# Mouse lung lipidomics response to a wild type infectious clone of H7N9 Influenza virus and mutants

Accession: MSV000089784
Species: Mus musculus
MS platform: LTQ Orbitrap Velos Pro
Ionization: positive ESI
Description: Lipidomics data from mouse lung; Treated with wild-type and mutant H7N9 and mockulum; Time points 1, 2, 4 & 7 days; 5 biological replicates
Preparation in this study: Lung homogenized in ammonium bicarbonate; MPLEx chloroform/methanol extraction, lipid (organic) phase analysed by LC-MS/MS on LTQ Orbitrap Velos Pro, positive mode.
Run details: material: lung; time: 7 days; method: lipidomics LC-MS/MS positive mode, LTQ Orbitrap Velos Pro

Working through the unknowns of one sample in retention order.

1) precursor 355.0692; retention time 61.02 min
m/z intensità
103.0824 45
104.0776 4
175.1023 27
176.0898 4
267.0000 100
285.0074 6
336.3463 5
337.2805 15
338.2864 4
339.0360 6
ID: Reads as siloxane background ion. This scan alone may not settle the call.

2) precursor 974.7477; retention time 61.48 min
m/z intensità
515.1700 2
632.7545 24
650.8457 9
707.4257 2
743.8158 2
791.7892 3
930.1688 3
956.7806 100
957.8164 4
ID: Tentative composition C54H104NO13+. Some main peaks are unassigned, so the spectrum may be mixed.

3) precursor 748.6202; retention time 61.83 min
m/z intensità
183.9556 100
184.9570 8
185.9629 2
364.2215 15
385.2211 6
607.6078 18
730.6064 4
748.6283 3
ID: Ranked ion formulas (unconfirmed): C42H87NO7P+ (score 0.79, explains 48%). The first would be C42H86NO7P as [M+H]+.

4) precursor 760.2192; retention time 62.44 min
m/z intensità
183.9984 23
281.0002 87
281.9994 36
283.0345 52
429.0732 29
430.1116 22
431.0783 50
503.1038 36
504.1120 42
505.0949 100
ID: Reads as siloxane background ion. This scan alone may not settle the call.

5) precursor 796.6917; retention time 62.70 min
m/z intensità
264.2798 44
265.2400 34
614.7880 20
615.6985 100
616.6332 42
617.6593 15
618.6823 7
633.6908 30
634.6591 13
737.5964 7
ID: Tentative composition C48H92NO7+. What was isolated is the M+2 isotope of that ion.

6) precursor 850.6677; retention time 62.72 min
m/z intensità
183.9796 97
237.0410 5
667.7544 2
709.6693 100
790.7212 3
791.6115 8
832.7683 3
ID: Tentative composition C50H93NO7P+.

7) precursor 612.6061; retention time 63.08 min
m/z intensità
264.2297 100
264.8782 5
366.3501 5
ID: Tentative composition C42H78NO+. Another ion of the same compound would help confirm this.

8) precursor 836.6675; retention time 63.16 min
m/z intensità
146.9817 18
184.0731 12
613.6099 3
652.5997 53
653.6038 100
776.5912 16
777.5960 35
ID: Neutral losses: C3H9N to 777.5960. Tentative composition C47H93N2NaO6P+. What was isolated is the M+1 isotope of that ion.

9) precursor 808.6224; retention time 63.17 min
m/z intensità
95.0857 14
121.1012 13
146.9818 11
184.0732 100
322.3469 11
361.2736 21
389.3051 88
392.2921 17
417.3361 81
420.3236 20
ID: Low-mass fragments fit 121.1012 C9H13+, 95.0857 C7H11+.

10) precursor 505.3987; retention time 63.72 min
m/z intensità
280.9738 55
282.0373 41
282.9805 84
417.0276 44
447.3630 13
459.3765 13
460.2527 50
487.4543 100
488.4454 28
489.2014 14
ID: Reads as siloxane background ion. This scan alone may not settle the call.

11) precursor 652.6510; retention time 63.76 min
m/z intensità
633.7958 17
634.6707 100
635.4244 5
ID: Reads as inorganic or metal-containing ion.

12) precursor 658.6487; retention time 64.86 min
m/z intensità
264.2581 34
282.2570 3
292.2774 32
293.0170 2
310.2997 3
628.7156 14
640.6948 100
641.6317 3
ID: Composition C44H84NO2+; not identified further. This scan alone may not settle the call. Some main peaks are unassigned, so the spectrum may be mixed.

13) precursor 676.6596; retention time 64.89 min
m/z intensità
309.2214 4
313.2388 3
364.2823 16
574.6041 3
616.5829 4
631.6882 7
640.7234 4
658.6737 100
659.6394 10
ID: Tentative composition C44H86NO3+. Another ion of the same compound would help confirm this.

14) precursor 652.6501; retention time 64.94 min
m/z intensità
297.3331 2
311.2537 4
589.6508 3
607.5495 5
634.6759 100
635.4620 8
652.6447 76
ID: Tentative composition C42H84NO3+. What was isolated is the M+2 isotope of that ion.

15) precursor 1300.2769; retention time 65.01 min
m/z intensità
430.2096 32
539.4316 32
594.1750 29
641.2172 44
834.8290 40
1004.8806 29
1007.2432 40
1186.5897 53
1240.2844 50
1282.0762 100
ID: Tentative composition C84H167N2O6+. Another ion of the same compound would help confirm this.
